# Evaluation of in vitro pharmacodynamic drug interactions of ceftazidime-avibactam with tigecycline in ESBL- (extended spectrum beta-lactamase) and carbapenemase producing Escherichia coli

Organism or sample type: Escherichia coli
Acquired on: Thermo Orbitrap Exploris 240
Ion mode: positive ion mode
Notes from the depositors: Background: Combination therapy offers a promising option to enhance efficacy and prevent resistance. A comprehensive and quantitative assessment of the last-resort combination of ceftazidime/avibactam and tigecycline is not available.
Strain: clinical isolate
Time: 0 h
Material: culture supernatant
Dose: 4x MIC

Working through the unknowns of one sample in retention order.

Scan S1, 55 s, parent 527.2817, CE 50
strong (>30%): 70.0650 [C4H8N+]
medium (5-30%): 187.1074 [C8H15N2O3+] 171.0771 [C7H11N2O3+] 155.0814 [C7H11N2O2+] 143.0811 [C6H11N2O2+] 127.0865 [C6H11N2O+] 86.0965 [C5H12N+] 86.0601 [C4H8NO+]
weak (<5%): 420.4311 387.9687 72.0804 [C4H10N+]
-> Ion C23H39N6O8+, likely [M+H]+ of C23H38N6O8; structure open.

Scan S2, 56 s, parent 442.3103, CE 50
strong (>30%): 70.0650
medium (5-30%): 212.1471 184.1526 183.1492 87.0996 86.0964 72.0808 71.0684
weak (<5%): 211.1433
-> Ion C22H41N4O5+, likely [M+H]+ of C22H40N4O5; structure open. What was isolated is the M+1 isotope of that ion.

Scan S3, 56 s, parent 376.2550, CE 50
strong (>30%): 129.1021 [C6H13N2O+] 120.0806 [C8H10N+] 84.0807 [C5H10N+] 70.0650 [C4H8N+]
medium (5-30%): 217.1344 183.1131 [C9H15N2O2+ (loss of C7H19N3O3)] 166.0870 [C9H12NO2+] 86.0966 [C5H12N+] 84.0444 [C4H6NO+] 72.0806 [C4H10N+] 56.0495 [C3H6N+]
weak (<5%): 199.1440 155.1175 [C8H15N2O+] 147.1131 130.0867 [C6H12NO2+] 116.0712 98.0967 74.0601 [C3H8NO+]
-> Tentative composition C16H34N5O5+. The call may need more than this one scan. The spectrum may be mixed.
Ranked candidates for C16H33N5O5 [M+H]+: lysylthreonyllysine, CC(O)C(NC(=O)C(N)CCCCN)C(=O)NC(CCCCN)C(=O)O 0.15; threonyllysyllysine, CC(O)C(N)C(=O)NC(CCCCN)C(=O)NC(CCCCN)C(=O)O 0.04; something else 0.81

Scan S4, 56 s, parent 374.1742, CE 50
strong (>30%): 86.0963 [C5H12N+]
medium (5-30%): 215.1396 [C10H19N2O3+ (loss of C6H9NO2S)] 197.1285 [C10H17N2O2+ (loss of C6H11NO3S)] 150.0585 [C5H12NO2S+] 133.0319 [C5H9O2S+] 129.0664 [C5H9N2O2+] 104.0530 [C4H10NS+] 102.0549 [C4H8NO2+] 84.0808 [C5H10N+] 84.0443 [C4H6NO+] 70.0653 [C4H8N+] 69.0698 [C5H9+] 56.0495 [C3H6N+]
weak (<5%): 243.1327 132.1024 61.0106 [C2H5S+]
-> [M+H-H2O]+ of C16H29N3O6S; a weak lead is Glu-Ile-Met, CCC(C)C(NC(=O)C(N)CCC(=O)O)C(=O)NC(CCSC)C(=O)O or something close to it. The spectrum may be mixed.
Ranked candidates for C16H29N3O6S [M+H-H2O]+: Glu-Ile-Met, CCC(C)C(NC(=O)C(N)CCC(=O)O)C(=O)NC(CCSC)C(=O)O 0.12; something else 0.88

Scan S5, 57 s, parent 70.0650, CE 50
strong (>30%): 70.0650 [C4H8N+ (precursor)]
weak (<5%): 68.0493 43.0541 [C3H7+ (loss of HCN)] 41.0385 [C3H5+ (loss of CH3N)]
-> Ion formula C4H8N+; adduct and structure open.

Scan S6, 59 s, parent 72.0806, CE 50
strong (>30%): 72.0806 [C4H10N+ (precursor)] 55.0541 [C4H7+ (loss of NH3)]
medium (5-30%): 57.0572
-> Ion formula C4H10N+; adduct and structure open. Possibly formed in the source.

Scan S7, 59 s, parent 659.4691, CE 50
strong (>30%): 86.0962 [C5H12N+] 72.0806 [C4H10N+]
medium (5-30%): 442.7308 227.1750 [C12H23N2O2+] 199.1803 [C11H23N2O+] 199.1447 [C10H19N2O2+] 184.8438 171.1500 [C9H19N2O+] 70.0651 [C4H8N+]
-> Tentative composition C32H63N6O8+.
Ranked candidates for C16H31N3O4 [2M+H]+: Val-Leu-Val, CC(C)CC(NC(=O)C(N)C(C)C)C(=O)NC(C(=O)O)C(C)C 0.18; Val-Val-Ile, CCC(C)C(NC(=O)C(NC(=O)C(N)C(C)C)C(C)C)C(=O)O 0.08; Val-Ile-Val, CCC(C)C(NC(=O)C(N)C(C)C)C(=O)NC(C(=O)O)C(C)C 0.05; Val-Val-Leu, CC(C)CC(NC(=O)C(NC(=O)C(N)C(C)C)C(C)C)C(=O)O 0.04; something else 0.65

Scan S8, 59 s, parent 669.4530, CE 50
strong (>30%): 211.1442 [C11H19N2O2+] 183.1485 [C10H19N2O+] 169.1340 [C9H17N2O+] 86.0965 [C5H12N+]
medium (5-30%): 420.1809 402.7333 383.4250 [C26H55O+] 321.2527 [C19H33N2O2+] 197.1274 [C10H17N2O2+] 179.8343 115.9995 93.9254 72.0804 [C4H10N+]
-> Tentative composition C33H61N6O8+.
